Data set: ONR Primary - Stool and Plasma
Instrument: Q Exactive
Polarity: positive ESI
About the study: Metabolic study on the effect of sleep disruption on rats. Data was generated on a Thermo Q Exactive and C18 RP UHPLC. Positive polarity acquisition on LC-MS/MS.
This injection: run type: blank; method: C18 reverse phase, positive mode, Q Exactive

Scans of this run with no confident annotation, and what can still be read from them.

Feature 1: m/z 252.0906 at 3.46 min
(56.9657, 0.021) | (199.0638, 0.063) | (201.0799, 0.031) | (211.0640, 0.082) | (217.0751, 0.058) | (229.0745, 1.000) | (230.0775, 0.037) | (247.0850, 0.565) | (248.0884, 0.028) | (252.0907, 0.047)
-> Reads as metal adduct ion. (p = 0.76)

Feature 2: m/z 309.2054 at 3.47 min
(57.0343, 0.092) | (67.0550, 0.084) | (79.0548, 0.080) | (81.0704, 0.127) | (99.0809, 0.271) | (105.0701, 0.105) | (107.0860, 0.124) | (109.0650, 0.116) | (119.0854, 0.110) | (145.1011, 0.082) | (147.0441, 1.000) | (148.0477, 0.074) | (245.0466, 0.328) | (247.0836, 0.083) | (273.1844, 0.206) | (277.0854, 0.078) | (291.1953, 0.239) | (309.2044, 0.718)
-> Losses from the precursor: H2O to 291.1953, 2 H2O to 273.1844. Fragments with one fitting formula: 145.1011 C11H13+, 119.0854 C9H11+, 109.0650 C7H9O+, 107.0860 C8H11+, 105.0701 C8H9+, 99.0809 C6H11O+, 81.0704 C6H9+, 79.0548 C6H7+.

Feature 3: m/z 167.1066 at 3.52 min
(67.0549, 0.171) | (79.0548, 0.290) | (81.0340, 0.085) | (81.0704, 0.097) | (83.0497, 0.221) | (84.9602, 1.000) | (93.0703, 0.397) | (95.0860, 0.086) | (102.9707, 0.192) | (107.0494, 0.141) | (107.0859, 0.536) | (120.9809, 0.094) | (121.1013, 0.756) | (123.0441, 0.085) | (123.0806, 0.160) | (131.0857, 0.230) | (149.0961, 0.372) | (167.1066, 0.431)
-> Ion formula C10H15O2+; adduct and structure open. (p = 1.00).
Peak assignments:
67.0549 = C5H7+ loss of C5H8O2
79.0548 = C6H7+ loss of C4H8O2
81.0340 = C5H5O+ loss of C5H10O
81.0704 = C6H9+ loss of C4H6O2
83.0497 = C5H7O+ loss of C5H8O
93.0703 = C7H9+ loss of C3H6O2
95.0860 = C7H11+ loss of C3H4O2
107.0494 = C7H7O+ loss of C3H8O
107.0859 = C8H11+ loss of C2H4O2
121.1013 = C9H13+ loss of CH2O2
123.0441 = C7H7O2+ loss of C3H8
123.0806 = C8H11O+ loss of C2H4O
131.0857 = C10H11+ loss of 2 H2O
149.0961 = C10H13O+ loss of H2O
167.1066 = C10H15O2+ precursor

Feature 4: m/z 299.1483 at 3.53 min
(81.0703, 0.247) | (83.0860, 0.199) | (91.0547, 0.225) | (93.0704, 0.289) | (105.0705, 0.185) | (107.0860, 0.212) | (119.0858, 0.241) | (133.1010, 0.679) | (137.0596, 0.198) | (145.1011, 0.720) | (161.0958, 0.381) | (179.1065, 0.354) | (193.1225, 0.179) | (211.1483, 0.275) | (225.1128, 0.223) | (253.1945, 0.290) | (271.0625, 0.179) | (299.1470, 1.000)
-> Losses from the precursor: C6H12O6 to 119.0858. Fragments with one fitting formula: 145.1011 C11H13+, 133.1010 C10H13+, 119.0858 C9H11+, 107.0860 C8H11+, 93.0704 C7H9+, 91.0547 C7H7+, 83.0860 C6H11+, 81.0703 C6H9+. Commonly read as 91.0547 (benzyl or tropylium), though other structures fit.

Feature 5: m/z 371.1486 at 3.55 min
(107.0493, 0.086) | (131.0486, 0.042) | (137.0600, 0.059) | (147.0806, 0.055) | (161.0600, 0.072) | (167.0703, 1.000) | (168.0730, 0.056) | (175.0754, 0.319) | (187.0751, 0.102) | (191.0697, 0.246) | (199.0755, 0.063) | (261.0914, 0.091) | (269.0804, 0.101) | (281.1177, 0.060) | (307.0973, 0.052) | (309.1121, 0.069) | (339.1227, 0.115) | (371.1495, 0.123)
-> Best ion formula, uncertain: C21H23O6+. (p = 0.81).
Peak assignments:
107.0493 = C7H7O+
131.0486 = C9H7O+
137.0600 = C8H9O2+
147.0806 = C10H11O+
161.0600 = C10H9O2+
167.0703 = C9H11O3+
175.0754 = C11H11O2+ loss of C10H12O4
187.0751 = C12H11O2+ loss of C9H12O4
191.0697 = C11H11O3+ loss of C10H12O3
199.0755 = C13H11O2+ loss of C8H12O4
261.0914 = C18H13O2+ loss of C3H10O4
269.0804 = C16H13O4+ loss of C5H10O2
281.1177 = C18H17O3+ loss of C3H6O3
307.0973 = C19H15O4+ loss of C2H8O2
309.1121 = C19H17O4+ loss of C2H6O2
339.1227 = C20H19O5+ loss of CH4O
371.1495 = C21H23O6+ precursor
Candidates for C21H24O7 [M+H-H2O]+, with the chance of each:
Simulanol, COc1cc(C2Oc3c(OC)cc(C=CCO)cc3C2CO)cc(OC)c1O: 11%
none of these: 89%

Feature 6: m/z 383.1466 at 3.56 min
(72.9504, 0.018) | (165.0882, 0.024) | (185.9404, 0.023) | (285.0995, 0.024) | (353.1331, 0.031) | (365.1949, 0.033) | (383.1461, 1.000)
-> Best ion formula, uncertain: C20H24NaO6+.

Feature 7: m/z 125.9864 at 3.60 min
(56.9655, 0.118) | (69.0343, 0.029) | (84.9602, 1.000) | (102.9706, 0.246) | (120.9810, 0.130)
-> Likely calcium adduct ion: CaC3H4NO2+. (p = 0.65)

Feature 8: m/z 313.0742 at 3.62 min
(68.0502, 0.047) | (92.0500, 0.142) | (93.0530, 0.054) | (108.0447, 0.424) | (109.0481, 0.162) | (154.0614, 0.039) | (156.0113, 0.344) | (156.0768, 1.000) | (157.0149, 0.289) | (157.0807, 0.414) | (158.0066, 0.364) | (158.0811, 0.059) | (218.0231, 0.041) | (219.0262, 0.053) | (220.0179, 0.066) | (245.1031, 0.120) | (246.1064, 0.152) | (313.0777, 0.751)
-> Fragments with one fitting formula: 156.0768 C6H10N3O2+, 108.0447 C6H6NO+, 92.0500 C6H6N+.

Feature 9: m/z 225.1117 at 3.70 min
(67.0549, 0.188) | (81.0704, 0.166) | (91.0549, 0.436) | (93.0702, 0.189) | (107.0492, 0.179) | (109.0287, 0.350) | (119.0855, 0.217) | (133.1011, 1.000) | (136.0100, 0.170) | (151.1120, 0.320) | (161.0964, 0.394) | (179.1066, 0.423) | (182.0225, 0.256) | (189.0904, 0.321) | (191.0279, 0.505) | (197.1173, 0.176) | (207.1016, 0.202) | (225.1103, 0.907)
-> Losses from the precursor: 2 H2O to 189.0904, CH2O2 to 179.1066, CH2O2 + H2O to 161.0964, C2H2O3 to 151.1120. Fragments with one fitting formula: 151.1120 C10H15O+, 133.1011 C10H13+, 119.0855 C9H11+, 109.0287 C6H5O2+, 107.0492 C7H7O+, 93.0702 C7H9+, 81.0704 C6H9+.

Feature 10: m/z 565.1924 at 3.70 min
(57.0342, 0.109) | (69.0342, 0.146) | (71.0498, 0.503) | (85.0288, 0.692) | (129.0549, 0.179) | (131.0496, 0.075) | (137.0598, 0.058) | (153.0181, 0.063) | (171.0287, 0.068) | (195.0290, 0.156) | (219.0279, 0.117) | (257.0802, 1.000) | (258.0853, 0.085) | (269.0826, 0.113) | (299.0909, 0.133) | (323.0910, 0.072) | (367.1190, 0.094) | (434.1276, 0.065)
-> Ion formula C27H33O13+; adduct and structure open. (p = 1.00).
Peak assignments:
57.0342 = C3H5O+
69.0342 = C4H5O+
71.0498 = C4H7O+
85.0288 = C4H5O2+
129.0549 = C6H9O3+
131.0496 = C9H7O+
137.0598 = C8H9O2+
153.0181 = C7H5O4+
171.0287 = C7H7O5+
195.0290 = C9H7O5+
299.0909 = C17H15O5+
323.0910 = C19H15O5+
367.1190 = C21H19O6+ loss of C6H14O7

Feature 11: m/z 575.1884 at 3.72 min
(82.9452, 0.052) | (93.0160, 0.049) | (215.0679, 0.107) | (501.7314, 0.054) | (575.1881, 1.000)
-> Best ion formula, uncertain: C30H32NaO10+.

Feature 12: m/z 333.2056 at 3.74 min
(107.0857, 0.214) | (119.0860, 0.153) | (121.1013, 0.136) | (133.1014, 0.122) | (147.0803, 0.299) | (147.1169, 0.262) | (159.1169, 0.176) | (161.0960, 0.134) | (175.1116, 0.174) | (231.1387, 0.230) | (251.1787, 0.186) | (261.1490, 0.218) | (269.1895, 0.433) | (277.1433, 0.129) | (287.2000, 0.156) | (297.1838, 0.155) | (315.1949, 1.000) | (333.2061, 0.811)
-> C20H29O4+; most likely C20H28O4 as [M+H]+. No structure assigned. (p = 0.79).
Peak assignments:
107.0857 = C8H11+
119.0860 = C9H11+
121.1013 = C9H13+
133.1014 = C10H13+
147.0803 = C10H11O+ loss of C10H18O3
147.1169 = C11H15+ loss of C9H14O4
159.1169 = C12H15+ loss of C8H14O4
161.0960 = C11H13O+ loss of C9H16O3
175.1116 = C12H15O+ loss of C8H14O3
231.1387 = C15H19O2+ loss of C5H10O2
261.1490 = C16H21O3+ loss of C4H8O
269.1895 = C19H25O+ loss of CH2O2 + H2O
277.1433 = C16H21O4+ loss of C4H8
333.2061 = C20H29O4+ precursor

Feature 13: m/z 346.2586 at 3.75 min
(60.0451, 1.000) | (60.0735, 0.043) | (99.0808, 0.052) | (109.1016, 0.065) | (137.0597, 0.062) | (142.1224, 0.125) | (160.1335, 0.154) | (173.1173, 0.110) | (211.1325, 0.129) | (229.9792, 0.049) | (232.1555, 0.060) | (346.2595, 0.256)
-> Fragments with one fitting formula: 173.1173 C9H17O3+, 160.1335 C8H18NO2+, 142.1224 C8H16NO+, 109.1016 C8H13+, 99.0808 C6H11O+.

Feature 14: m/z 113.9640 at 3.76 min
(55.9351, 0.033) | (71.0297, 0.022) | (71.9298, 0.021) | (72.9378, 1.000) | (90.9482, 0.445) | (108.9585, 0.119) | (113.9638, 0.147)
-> Likely iron adduct ion: FeC2H4NO+. (p = 0.97)

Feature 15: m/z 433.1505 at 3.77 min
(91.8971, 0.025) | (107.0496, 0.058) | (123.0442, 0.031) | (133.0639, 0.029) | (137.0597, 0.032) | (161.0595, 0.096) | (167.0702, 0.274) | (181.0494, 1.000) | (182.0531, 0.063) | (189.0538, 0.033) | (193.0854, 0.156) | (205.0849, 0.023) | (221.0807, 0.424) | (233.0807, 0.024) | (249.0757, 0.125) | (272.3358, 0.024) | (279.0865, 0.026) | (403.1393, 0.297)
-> C22H25O9+; most likely C22H24O9 as [M+H]+. No structure assigned. (p = 0.85).
Peak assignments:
107.0496 = C7H7O+
161.0595 = C10H9O2+
167.0702 = C9H11O3+
181.0494 = C9H9O4+
193.0854 = C11H13O3+
221.0807 = C12H13O4+
249.0757 = C13H13O5+ loss of C9H12O4
403.1393 = C21H23O8+ loss of CH2O
Candidates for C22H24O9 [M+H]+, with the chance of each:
C=C(C(=O)c1cc(OC)c(O)c(OC)c1)C(CO)C(=O)c1cc(OC)c(O)c(OC)c1: 18%
COc1cc(C2OC(=O)C3C(c4cc(OC)c(O)c(OC)c4)OCC23)cc(OC)c1O (in silico): 9%
none of these: 73%

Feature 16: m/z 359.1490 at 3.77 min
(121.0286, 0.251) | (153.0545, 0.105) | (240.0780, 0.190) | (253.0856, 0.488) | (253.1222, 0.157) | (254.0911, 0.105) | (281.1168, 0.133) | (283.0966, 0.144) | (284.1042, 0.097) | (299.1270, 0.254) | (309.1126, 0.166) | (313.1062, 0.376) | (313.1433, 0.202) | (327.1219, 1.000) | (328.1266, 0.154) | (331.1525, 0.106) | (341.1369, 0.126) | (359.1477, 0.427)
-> C20H23O6+; most likely C20H22O6 as [M+H]+. No structure assigned.

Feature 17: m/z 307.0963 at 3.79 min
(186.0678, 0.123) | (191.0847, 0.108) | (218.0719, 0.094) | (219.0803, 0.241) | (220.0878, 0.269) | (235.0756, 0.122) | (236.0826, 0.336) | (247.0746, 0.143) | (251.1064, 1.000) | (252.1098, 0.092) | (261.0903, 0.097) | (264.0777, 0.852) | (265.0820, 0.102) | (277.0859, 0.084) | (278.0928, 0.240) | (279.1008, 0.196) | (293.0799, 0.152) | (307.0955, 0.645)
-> C19H15O4+; most likely C19H14O4 as [M+H]+. No structure assigned. (p = 0.88).
Peak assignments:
186.0678 = C12H10O2+•
219.0803 = C16H11O+ loss of C3H4O3
220.0878 = C16H12O+•
235.0756 = C16H11O2+ loss of C3H4O2
236.0826 = C16H12O2+•
251.1064 = C17H15O2+ loss of C2O2
264.0777 = C17H12O3+•
277.0859 = C18H13O3+ loss of CH2O
307.0955 = C19H15O4+ precursor

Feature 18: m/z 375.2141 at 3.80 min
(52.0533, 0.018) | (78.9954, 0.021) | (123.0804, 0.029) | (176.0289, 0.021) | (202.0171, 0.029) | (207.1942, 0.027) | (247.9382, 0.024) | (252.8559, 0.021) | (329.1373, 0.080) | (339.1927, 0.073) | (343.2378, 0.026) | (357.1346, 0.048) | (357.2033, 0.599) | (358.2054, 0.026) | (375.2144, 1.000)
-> C20H32NaO5+; most likely C20H32O5 as [M+Na]+. No structure assigned. This scan alone may not settle the call. (p = 0.89).
Peak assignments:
123.0804 = C8H11O+
357.2033 = C20H30NaO4+ loss of H2O
375.2144 = C20H32NaO5+ precursor
Candidates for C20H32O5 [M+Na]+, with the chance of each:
PGI2, CCCCCC(O)C=CC1C(O)CC2OC(=CCCCC(=O)O)CC21: 44%
Prostaglandin E2, CCCCCC(O)C=CC1C(O)CC(=O)C1CC=CCCCC(=O)O: 10%
PGD2 (LMFA03010004), CCCCCC(O)C=CC1C(=O)CC(O)C1CC=CCCCC(=O)O: 4%
none of these: 42%

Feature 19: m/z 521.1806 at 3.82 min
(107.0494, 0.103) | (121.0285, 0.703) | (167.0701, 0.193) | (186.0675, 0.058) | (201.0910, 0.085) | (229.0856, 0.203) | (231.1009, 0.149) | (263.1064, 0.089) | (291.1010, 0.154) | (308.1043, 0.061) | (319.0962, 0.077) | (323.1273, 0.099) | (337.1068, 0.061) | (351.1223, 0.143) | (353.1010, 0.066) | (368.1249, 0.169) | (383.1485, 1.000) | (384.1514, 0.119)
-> C29H29O9+; most likely C29H28O9 as [M+H]+. No structure assigned. (p = 0.71).
Peak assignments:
107.0494 = C7H7O+
121.0285 = C7H5O2+
167.0701 = C9H11O3+
201.0910 = C13H13O2+
229.0856 = C14H13O3+
231.1009 = C14H15O3+
263.1064 = C18H15O2+
319.0962 = C20H15O4+
337.1068 = C20H17O5+ loss of C9H12O4
351.1223 = C21H19O5+ loss of C8H10O4
368.1249 = C21H20O6+•
383.1485 = C22H23O6+ loss of C7H6O3

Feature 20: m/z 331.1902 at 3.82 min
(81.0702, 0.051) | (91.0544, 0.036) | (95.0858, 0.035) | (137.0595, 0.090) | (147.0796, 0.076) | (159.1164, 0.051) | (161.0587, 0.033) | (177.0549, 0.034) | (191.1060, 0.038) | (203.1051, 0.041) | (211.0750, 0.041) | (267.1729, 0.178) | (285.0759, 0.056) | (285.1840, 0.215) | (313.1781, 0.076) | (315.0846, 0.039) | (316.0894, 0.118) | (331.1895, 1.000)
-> C20H27O4+; most likely C20H26O4 as [M+H]+. No structure assigned.

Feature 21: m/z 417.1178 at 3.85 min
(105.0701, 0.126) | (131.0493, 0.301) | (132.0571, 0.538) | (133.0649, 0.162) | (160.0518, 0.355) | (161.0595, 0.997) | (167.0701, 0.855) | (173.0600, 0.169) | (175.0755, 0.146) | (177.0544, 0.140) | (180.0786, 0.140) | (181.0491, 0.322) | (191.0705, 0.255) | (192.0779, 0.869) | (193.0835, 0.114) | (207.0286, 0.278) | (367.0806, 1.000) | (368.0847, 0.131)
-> Ion formula C21H21O9+; adduct and structure open. (p = 1.00).
Peak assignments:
105.0701 = C8H9+
131.0493 = C9H7O+
132.0571 = C9H8O+•
133.0649 = C9H9O+
160.0518 = C10H8O2+•
161.0595 = C10H9O2+
167.0701 = C9H11O3+
173.0600 = C11H9O2+
175.0755 = C11H11O2+
177.0544 = C10H9O3+
180.0786 = C10H12O3+•
181.0491 = C9H9O4+
191.0705 = C11H11O3+
192.0779 = C11H12O3+•
207.0286 = C10H7O5+

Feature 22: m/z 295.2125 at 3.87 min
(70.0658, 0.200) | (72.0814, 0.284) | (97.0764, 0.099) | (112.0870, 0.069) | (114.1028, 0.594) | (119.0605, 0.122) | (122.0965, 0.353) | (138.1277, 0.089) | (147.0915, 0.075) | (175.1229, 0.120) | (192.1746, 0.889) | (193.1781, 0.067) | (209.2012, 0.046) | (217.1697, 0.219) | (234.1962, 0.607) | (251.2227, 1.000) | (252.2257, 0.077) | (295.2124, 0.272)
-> Formula candidates: C15H27N4O2+, score 0.36. Losses from the precursor: CO2 to 251.2227. Fragments with one fitting formula: 147.0915 C9H11N2+, 138.1277 C9H16N+, 122.0965 C8H12N+, 119.0605 C7H7N2+, 114.1028 C5H12N3+, 112.0870 C5H10N3+, 97.0764 C5H9N2+.

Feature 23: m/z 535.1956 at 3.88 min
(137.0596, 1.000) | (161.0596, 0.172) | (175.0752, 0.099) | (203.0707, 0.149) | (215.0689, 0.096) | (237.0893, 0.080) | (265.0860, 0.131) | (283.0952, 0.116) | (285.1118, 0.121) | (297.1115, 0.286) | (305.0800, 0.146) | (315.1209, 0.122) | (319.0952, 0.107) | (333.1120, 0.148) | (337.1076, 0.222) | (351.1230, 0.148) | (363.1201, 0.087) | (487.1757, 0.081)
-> [M+H]+ of C30H30O9; a weak lead is COc1cc(C2Oc3c(OC)cc(C4Oc5c(OC)cc(C=CC=O)cc5C4CO)cc3C2CO)ccc1O or something close to it. (p = 0.51).
Peak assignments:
137.0596 = C8H9O2+
161.0596 = C10H9O2+
175.0752 = C11H11O2+
203.0707 = C12H11O3+
265.0860 = C17H13O3+
285.1118 = C17H17O4+
333.1120 = C21H17O4+
337.1076 = C20H17O5+ loss of C10H14O4
351.1230 = C21H19O5+ loss of C9H12O4
487.1757 = C29H27O7+ loss of CH4O2
Candidates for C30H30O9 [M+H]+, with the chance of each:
COc1cc(C2Oc3c(OC)cc(C4Oc5c(OC)cc(C=CC=O)cc5C4CO)cc3C2CO)ccc1O: 32%
none of these: 68%

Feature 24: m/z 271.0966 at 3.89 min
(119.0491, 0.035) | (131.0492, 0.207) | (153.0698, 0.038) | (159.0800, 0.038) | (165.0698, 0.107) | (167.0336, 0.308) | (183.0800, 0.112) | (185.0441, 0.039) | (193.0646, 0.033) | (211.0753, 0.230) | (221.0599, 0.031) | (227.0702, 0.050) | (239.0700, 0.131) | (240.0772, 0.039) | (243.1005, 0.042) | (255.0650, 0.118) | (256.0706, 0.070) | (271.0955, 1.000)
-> C16H15O4+; most likely C16H14O4 as [M+H]+. No structure assigned. (p = 0.90).
Peak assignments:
119.0491 = C8H7O+ loss of C8H8O3
131.0492 = C9H7O+ loss of C7H8O3
153.0698 = C12H9+ loss of C4H6O4
159.0800 = C11H11O+ loss of C5H4O3
165.0698 = C13H9+ loss of C3H6O4
167.0336 = C8H7O4+ loss of C8H8
183.0800 = C13H11O+ loss of C3H4O3
193.0646 = C14H9O+ loss of C2H6O3
211.0753 = C14H11O2+ loss of C2H4O2
221.0599 = C15H9O2+ loss of CH6O2
227.0702 = C14H11O3+ loss of C2H4O
239.0700 = C15H11O3+ loss of CH4O
255.0650 = C15H11O4+ loss of CH4
271.0955 = C16H15O4+ precursor
Candidates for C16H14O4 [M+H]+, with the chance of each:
Dalbergione, 4-Methoxy-4'-Hydroxy-, C=CC(C1=CC(=O)C(OC)=CC1=O)c1ccc(O)cc1: 18%
1-(2,5-dihydroxy-4-methoxyphenyl)-3-phenylprop-2-en-1-one, COc1cc(O)c(C(=O)C=Cc2ccccc2)cc1O: 7%
none of these: 75%

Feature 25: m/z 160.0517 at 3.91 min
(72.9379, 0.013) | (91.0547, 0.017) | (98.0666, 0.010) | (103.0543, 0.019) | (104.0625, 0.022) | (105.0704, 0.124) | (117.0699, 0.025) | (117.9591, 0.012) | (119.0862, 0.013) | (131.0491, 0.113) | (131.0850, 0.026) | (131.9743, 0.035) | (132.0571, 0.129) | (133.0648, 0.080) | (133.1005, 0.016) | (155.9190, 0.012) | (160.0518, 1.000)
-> Losses from the precursor: CO to 132.0571. Fragments with one fitting formula: 131.0491 C9H7O+, 105.0704 C8H9+, 103.0543 C8H7+, 91.0547 C7H7+.
